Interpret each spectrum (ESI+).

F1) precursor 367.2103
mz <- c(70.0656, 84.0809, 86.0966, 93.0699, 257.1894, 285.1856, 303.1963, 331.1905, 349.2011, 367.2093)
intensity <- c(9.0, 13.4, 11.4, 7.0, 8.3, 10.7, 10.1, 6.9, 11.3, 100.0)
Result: Mass differences fit H2O to 349.2011, 2 H2O to 331.1905. Low-mass fragments fit 93.0699 C7H9+, 86.0966 C5H12N+, 84.0809 C5H10N+, 70.0656 C4H8N+. Often a marker: 86.0966 (leucine or isoleucine immonium), 84.0809 (lysine or pipecolate immonium), 70.0656 (proline immonium); isomers are possible. No formula scored well. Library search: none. Retention time: 3.3 min.

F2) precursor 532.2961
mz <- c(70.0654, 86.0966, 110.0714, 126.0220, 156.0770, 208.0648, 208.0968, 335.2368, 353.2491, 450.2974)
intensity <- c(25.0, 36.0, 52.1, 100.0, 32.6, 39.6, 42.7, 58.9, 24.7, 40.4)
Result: Tentative composition C26H46NO8S+. A better scan would help confirm this. Retention time: 3.3 min.
Peak assignments: 70.0654: C4H8N+; 86.0966: C5H12N+; 126.0220: C2H8NO3S+; 208.0648: C7H14NO4S+; 208.0968: C11H14NO3+; 335.2368: C24H31O+; 450.2974: C26H42O6+•

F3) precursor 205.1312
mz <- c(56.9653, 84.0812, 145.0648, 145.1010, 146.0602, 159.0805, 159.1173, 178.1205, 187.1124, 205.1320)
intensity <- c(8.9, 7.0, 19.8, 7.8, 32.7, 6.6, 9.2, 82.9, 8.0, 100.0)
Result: Tentative composition C10H18N2NaO+. The call may need more than this one scan. Retention time: 3.3 min.
Peak assignments: 84.0812: C5H10N+; 178.1205: C9H17NNaO+ loss of HCN; 205.1320: C10H18N2NaO+ precursor

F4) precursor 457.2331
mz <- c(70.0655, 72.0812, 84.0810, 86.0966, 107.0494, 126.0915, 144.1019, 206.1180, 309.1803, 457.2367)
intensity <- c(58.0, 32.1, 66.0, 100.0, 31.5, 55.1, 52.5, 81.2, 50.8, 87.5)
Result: Low-mass fragments fit 107.0494 C7H7O+, 86.0966 C5H12N+, 84.0810 C5H10N+, 72.0812 C4H10N+, 70.0655 C4H8N+. Often a marker: 86.0966 (leucine or isoleucine immonium), 84.0810 (lysine or pipecolate immonium), 70.0655 (proline immonium); isomers are possible. Formula candidates: C25H33N2O6+ 0.42. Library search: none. Retention time: 3.3 min.

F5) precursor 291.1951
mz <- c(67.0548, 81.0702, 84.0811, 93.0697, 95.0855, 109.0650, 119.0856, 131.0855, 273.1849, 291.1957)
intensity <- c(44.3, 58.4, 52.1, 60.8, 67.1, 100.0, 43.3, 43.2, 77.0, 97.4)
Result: Mass differences fit H2O to 273.1849. Low-mass fragments fit 131.0855 C10H11+, 119.0856 C9H11+, 95.0855 C7H11+, 93.0697 C7H9+, 84.0811 C5H10N+, 81.0702 C6H9+, 67.0548 C5H7+. Often a marker: 84.0811 (lysine or pipecolate immonium); isomers are possible. No formula scored well. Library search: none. Retention time: 3.3 min.

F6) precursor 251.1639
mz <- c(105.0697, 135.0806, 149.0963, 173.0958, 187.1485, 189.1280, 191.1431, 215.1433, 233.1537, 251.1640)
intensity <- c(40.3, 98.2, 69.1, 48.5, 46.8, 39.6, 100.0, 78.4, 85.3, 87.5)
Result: Mass differences fit H2O to 233.1537, 2 H2O to 215.1433, C2H4O2 to 191.1431, CH2O2 + H2O to 187.1485. Low-mass fragments fit 149.0963 C10H13O+, 105.0697 C8H9+. No formula scored well. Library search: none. Retention time: 3.3 min.

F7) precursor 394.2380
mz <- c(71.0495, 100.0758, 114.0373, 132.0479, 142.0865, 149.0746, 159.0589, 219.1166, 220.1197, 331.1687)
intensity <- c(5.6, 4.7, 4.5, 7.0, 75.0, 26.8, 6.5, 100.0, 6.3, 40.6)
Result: Low-mass fragments fit 142.0865 C7H12NO2+, 71.0495 C4H7O+. Formula candidates: C25H32NO3+ 0.44. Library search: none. Retention time: 3.4 min.

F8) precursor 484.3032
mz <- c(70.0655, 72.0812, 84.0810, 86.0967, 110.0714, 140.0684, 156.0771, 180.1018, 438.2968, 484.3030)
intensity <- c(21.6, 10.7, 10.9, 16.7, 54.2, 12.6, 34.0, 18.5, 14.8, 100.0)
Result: Mass differences fit CH2O2 to 438.2968. Low-mass fragments fit 86.0967 C5H12N+, 84.0810 C5H10N+, 72.0812 C4H10N+, 70.0655 C4H8N+. Often a marker: 86.0967 (leucine or isoleucine immonium), 84.0810 (lysine or pipecolate immonium), 70.0655 (proline immonium); isomers are possible. Formula candidates: C24H42N3O7+ 0.42. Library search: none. Retention time: 3.4 min.

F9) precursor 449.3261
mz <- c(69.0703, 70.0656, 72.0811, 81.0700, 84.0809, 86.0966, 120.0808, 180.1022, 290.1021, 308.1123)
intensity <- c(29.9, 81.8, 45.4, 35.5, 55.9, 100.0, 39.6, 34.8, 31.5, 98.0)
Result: Low-mass fragments fit 120.0808 C8H10N+, 86.0966 C5H12N+, 84.0809 C5H10N+, 81.0700 C6H9+, 72.0811 C4H10N+, 70.0656 C4H8N+, 69.0703 C5H9+. Often a marker: 120.0808 (phenylalanine immonium), 86.0966 (leucine or isoleucine immonium), 84.0809 (lysine or pipecolate immonium); isomers are possible. No formula scored well. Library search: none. Retention time: 3.4 min.

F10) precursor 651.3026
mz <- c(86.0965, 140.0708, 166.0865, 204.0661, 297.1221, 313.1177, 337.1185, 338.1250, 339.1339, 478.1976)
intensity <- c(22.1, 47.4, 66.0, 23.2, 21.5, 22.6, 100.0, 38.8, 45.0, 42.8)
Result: C34H43N4O9+; most likely C34H42N4O9 as [M+H]+. No structure assigned. Retention time: 3.4 min.
Peak assignments: 86.0965: C5H12N+; 140.0708: C7H10NO2+; 166.0865: C9H12NO2+; 204.0661: C11H10NO3+; 297.1221: C17H17N2O3+; 313.1177: C17H17N2O4+; 337.1185: C19H17N2O4+; 338.1250: C16H20NO7+; 339.1339: C19H19N2O4+; 478.1976: C26H28N3O6+

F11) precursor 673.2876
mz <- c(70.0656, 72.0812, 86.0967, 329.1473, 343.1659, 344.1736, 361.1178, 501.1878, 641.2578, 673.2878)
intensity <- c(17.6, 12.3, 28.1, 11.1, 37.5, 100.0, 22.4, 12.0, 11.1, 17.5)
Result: C34H42N4NaO9+; most likely C34H42N4O9 as [M+Na]+. No structure assigned. Another ion of the same compound would help confirm this. Retention time: 3.4 min.
Peak assignments: 70.0656: C4H8N+; 72.0812: C4H10N+; 86.0967: C5H12N+; 344.1736: C20H23N3NaO+; 641.2578: C33H38N4NaO8+ loss of CH4O; 673.2878: C34H42N4NaO9+ precursor

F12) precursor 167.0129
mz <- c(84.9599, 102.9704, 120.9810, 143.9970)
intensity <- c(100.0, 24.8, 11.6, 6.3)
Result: Likely inorganic or metal-containing ion. Retention time: 3.4 min.

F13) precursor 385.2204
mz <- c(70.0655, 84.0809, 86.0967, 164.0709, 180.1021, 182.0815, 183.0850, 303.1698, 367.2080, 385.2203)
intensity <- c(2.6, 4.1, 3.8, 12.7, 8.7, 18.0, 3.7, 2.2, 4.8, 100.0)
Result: Low-mass fragments fit 86.0967 C5H12N+, 84.0809 C5H10N+, 70.0655 C4H8N+. Often a marker: 86.0967 (leucine or isoleucine immonium), 84.0809 (lysine or pipecolate immonium); isomers are possible. No formula scored well. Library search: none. Retention time: 3.4 min.

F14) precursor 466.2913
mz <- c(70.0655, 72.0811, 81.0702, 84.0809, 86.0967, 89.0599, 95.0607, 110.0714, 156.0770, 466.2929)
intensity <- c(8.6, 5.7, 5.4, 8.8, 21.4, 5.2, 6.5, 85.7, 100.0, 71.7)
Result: Tentative composition C24H40N3O6+. Retention time: 3.4 min.
Peak assignments: 70.0655: C4H8N+; 72.0811: C4H10N+; 81.0702: C6H9+; 84.0809: C5H10N+; 86.0967: C5H12N+; 95.0607: C5H7N2+; 110.0714: C5H8N3+; 156.0770: C6H10N3O2+; 466.2929: C24H40N3O6+ precursor

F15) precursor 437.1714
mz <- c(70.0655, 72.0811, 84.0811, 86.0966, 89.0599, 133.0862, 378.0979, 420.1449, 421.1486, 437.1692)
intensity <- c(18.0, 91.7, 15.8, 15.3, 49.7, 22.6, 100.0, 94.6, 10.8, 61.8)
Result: Tentative composition C24H25N2O6+. Retention time: 3.4 min.
Peak assignments: 70.0655: C4H8N+; 72.0811: C4H10N+; 84.0811: C5H10N+; 86.0966: C5H12N+; 378.0979: C21H16NO6+ loss of C3H9N; 420.1449: C24H22NO6+ loss of NH3; 437.1692: C24H25N2O6+ precursor

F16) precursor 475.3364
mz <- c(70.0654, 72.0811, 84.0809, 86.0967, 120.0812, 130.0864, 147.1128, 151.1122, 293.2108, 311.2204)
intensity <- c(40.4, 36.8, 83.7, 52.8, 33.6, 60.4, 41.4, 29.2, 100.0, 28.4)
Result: Low-mass fragments fit 151.1122 C10H15O+, 147.1128 C6H15N2O2+, 120.0812 C8H10N+, 86.0967 C5H12N+, 84.0809 C5H10N+, 72.0811 C4H10N+, 70.0654 C4H8N+. Often a marker: 120.0812 (phenylalanine immonium), 86.0967 (leucine or isoleucine immonium), 84.0809 (lysine or pipecolate immonium); isomers are possible. No formula scored well. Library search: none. Retention time: 3.4 min.

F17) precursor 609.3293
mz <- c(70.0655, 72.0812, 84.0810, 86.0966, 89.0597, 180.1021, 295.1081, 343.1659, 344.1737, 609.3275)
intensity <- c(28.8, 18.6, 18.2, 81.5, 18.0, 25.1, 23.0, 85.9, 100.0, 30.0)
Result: Tentative composition C33H45N4O7+. Retention time: 3.4 min.
Peak assignments: 70.0655: C4H8N+; 72.0812: C4H10N+; 84.0810: C5H10N+; 86.0966: C5H12N+; 180.1021: C10H14NO2+; 295.1081: C17H15N2O3+; 343.1659: C19H23N2O4+; 344.1737: C19H24N2O4+•; 609.3275: C33H45N4O7+ precursor

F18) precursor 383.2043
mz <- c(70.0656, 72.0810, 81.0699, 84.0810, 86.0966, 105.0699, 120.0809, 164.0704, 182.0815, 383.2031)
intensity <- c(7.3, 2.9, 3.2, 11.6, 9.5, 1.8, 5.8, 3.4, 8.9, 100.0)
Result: Low-mass fragments fit 120.0809 C8H10N+, 105.0699 C8H9+, 86.0966 C5H12N+, 84.0810 C5H10N+, 81.0699 C6H9+, 72.0810 C4H10N+, 70.0656 C4H8N+. Often a marker: 120.0809 (phenylalanine immonium), 86.0966 (leucine or isoleucine immonium), 84.0810 (lysine or pipecolate immonium); isomers are possible. No formula scored well. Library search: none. Retention time: 3.4 min.

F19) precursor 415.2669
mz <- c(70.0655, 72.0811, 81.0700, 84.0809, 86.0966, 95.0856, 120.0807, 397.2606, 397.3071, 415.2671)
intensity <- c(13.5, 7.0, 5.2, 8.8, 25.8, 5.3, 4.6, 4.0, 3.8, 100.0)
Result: Low-mass fragments fit 120.0807 C8H10N+, 95.0856 C7H11+, 86.0966 C5H12N+, 84.0809 C5H10N+, 81.0700 C6H9+, 72.0811 C4H10N+, 70.0655 C4H8N+. Often a marker: 120.0807 (phenylalanine immonium), 86.0966 (leucine or isoleucine immonium), 84.0809 (lysine or pipecolate immonium); isomers are possible. No formula scored well. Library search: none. Retention time: 3.4 min.

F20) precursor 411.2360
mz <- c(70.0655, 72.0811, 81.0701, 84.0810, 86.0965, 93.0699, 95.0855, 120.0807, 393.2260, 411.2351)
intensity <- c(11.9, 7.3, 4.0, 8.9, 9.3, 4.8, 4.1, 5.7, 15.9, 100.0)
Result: Mass differences fit H2O to 393.2260. Low-mass fragments fit 120.0807 C8H10N+, 95.0855 C7H11+, 93.0699 C7H9+, 86.0965 C5H12N+, 84.0810 C5H10N+, 81.0701 C6H9+, 72.0811 C4H10N+, 70.0655 C4H8N+. Often a marker: 120.0807 (phenylalanine immonium), 86.0965 (leucine or isoleucine immonium), 84.0810 (lysine or pipecolate immonium); isomers are possible. No formula scored well. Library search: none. Retention time: 3.4 min.

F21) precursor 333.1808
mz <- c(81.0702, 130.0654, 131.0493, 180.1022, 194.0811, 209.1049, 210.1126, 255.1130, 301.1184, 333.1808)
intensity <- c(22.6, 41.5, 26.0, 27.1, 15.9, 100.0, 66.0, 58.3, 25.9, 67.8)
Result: Formula candidates: C18H25N2O4+ 0.89. If right, neutral C18H24N2O4, [M+H]+. Under C18H25N2O4+: main product ions: 255.1130 C15H15N2O2+, 210.1126 C11H16NO3+, 194.0811 C10H12NO3+, 180.1022 C10H14NO2+, 131.0493 C9H7O+, 130.0654 C9H8N+, 81.0702 C6H9+. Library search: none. Retention time: 3.4 min.

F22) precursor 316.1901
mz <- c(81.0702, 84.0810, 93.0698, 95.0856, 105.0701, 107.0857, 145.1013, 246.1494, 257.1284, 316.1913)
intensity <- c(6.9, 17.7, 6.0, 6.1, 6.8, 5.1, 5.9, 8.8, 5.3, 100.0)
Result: Tentative composition C19H26NO3+. The call may need more than this one scan. Retention time: 3.4 min.
Peak assignments: 81.0702: C6H9+; 84.0810: C5H10N+; 93.0698: C7H9+; 95.0856: C7H11+; 105.0701: C8H9+; 107.0857: C8H11+; 145.1013: C11H13+; 246.1494: C15H20NO2+ loss of C4H6O; 316.1913: C19H26NO3+ precursor
Candidates for C19H25NO3 [M+H]+, with the chance of each: Aculene A, CCC1=CC(=O)C2(C)C1=CC=C(C)CC2OC(=O)C1CCCN1 (17%); something else (83%)

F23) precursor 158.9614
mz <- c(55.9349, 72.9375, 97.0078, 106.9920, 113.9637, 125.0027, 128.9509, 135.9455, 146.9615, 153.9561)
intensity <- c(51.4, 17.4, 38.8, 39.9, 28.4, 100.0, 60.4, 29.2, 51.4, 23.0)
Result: Likely inorganic or metal-containing ion. Retention time: 3.5 min.

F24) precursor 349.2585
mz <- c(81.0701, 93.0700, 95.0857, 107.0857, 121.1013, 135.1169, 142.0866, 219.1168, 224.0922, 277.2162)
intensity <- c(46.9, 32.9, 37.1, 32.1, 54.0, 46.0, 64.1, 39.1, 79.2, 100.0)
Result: Low-mass fragments fit 142.0866 C7H12NO2+, 135.1169 C10H15+, 121.1013 C9H13+, 107.0857 C8H11+, 95.0857 C7H11+, 93.0700 C7H9+, 81.0701 C6H9+. No formula scored well. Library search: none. Retention time: 3.5 min.

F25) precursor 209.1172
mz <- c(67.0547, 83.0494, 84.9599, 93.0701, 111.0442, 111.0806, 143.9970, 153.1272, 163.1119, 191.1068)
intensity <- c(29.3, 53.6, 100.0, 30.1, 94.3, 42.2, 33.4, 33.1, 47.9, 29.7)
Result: Ion formula C12H17O3+; adduct and structure open. May be an in-source fragment. Retention time: 3.5 min.
Peak assignments: 67.0547: C5H7+; 83.0494: C5H7O+; 93.0701: C7H9+; 111.0442: C6H7O2+ loss of C6H10O; 111.0806: C7H11O+ loss of C5H6O2; 153.1272: C10H17O+ loss of C2O2; 163.1119: C11H15O+ loss of CH2O2; 191.1068: C12H15O2+ loss of H2O

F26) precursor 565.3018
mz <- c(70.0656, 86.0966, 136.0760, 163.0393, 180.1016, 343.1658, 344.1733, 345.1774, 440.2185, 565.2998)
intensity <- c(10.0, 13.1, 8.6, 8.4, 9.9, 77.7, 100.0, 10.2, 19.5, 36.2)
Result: Low-mass fragments fit 136.0760 C8H10NO+, 86.0966 C5H12N+, 70.0656 C4H8N+. No formula scored well. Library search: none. Retention time: 3.5 min.

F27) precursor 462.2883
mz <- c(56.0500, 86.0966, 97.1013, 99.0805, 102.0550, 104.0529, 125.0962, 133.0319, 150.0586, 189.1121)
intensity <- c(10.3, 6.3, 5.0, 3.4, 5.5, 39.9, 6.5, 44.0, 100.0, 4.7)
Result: Tentative composition C23H44NO6S+. Retention time: 3.5 min.
Peak assignments: 56.0500: C3H6N+; 86.0966: C5H12N+; 97.1013: C7H13+; 102.0550: C4H8NO2+; 104.0529: C4H10NS+; 125.0962: C8H13O+; 133.0319: C5H9O2S+; 150.0586: C5H12NO2S+; 189.1121: C9H17O4+

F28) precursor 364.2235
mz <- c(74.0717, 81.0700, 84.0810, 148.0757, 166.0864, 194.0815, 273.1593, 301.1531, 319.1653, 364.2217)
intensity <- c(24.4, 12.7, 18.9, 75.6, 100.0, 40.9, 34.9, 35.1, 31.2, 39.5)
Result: Mass differences fit C2H7N to 319.1653, C3H9NO2 to 273.1593. Low-mass fragments fit 84.0810 C5H10N+, 81.0700 C6H9+, 74.0717 C2H8N3+. Often a marker: 84.0810 (lysine or pipecolate immonium); isomers are possible. Formula candidates: C19H30N3O4+ 0.31. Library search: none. Retention time: 3.5 min.

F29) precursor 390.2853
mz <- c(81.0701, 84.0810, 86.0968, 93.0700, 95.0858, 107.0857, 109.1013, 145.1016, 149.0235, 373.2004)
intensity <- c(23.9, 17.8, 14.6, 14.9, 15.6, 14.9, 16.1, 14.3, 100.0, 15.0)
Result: C20H40NO6+; most likely C20H36O6 as [M+NH4]+. No structure assigned. Retention time: 3.5 min.
Peak assignments: 81.0701: C6H9+; 93.0700: C7H9+; 95.0858: C7H11+; 107.0857: C8H11+; 109.1013: C8H13+; 145.1016: C11H13+; 149.0235: C8H5O3+

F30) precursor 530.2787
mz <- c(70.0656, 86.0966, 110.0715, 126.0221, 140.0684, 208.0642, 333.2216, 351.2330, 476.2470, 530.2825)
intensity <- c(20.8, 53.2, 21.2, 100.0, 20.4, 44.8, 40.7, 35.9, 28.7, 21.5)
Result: Tentative composition C26H44NO8S+. The call may need more than this one scan. Retention time: 3.5 min.
Peak assignments: 70.0656: C4H8N+; 86.0966: C5H12N+; 126.0221: C2H8NO3S+; 208.0642: C7H14NO4S+; 333.2216: C24H29O+; 351.2330: C24H31O2+; 476.2470: C26H38NO5S+ loss of 3 H2O; 530.2825: C26H44NO8S+ precursor

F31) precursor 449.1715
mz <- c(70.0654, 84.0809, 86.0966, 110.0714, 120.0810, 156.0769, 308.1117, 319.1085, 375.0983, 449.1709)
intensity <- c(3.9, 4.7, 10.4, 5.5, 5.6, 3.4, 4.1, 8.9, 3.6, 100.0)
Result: C20H30N2NaO6S+; most likely C20H30N2O6S as [M+Na]+. No structure assigned. Another ion of the same compound would help confirm this. Retention time: 3.5 min.
Peak assignments: 70.0654: C4H8N+; 84.0809: C5H10N+; 86.0966: C5H12N+; 120.0810: C8H10N+; 319.1085: C14H20N2NaO3S+; 375.0983: C16H20N2NaO5S+ loss of C4H10O; 449.1709: C20H30N2NaO6S+ precursor

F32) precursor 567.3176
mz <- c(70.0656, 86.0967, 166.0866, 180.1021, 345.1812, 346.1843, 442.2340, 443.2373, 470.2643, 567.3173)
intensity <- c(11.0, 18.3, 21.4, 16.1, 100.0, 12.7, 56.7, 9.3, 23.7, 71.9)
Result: Low-mass fragments fit 86.0967 C5H12N+, 70.0656 C4H8N+. Often a marker: 86.0967 (leucine or isoleucine immonium); isomers are possible. No formula scored well. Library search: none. Retention time: 3.5 min.

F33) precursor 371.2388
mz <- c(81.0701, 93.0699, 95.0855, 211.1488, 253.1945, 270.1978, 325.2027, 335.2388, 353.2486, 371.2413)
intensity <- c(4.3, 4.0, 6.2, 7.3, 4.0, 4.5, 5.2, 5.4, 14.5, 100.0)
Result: Low-mass fragments fit 95.0855 C7H11+, 93.0699 C7H9+, 81.0701 C6H9+. No formula scored well. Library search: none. Retention time: 3.5 min.

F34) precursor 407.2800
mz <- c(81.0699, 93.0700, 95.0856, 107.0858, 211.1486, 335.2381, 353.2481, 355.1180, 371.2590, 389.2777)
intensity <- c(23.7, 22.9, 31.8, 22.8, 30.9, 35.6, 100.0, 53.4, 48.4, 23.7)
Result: Mass differences fit 2 H2O to 371.2590, 3 H2O to 353.2481. Low-mass fragments fit 107.0858 C8H11+, 95.0856 C7H11+, 93.0700 C7H9+, 81.0699 C6H9+. No formula scored well. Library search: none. Retention time: 3.6 min.
